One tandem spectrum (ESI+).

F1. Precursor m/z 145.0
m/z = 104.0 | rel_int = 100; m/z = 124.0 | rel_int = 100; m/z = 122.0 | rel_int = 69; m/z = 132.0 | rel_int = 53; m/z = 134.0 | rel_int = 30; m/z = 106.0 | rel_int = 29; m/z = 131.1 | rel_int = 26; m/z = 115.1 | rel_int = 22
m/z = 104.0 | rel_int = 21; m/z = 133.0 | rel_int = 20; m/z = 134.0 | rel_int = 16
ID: Reads as metal adduct ion. It comes off at 603 s.

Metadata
Listed for the study as a whole: Acropora, Porites
MS platform: maXis
Study design: Coral holobionts on remote reef islands were sampled along transects across the interface with competing algae or other corals. Samples A to E run from coral, through the interaction zone, into the competitor. The study tests how self versus non-self interactions change the coral metabolome.
Sample metadata: method: maXis qTOF positive mode; extract: 70% methanol; setting: Malden island; material: coral or algae tissue disc; transect sample: E
Study: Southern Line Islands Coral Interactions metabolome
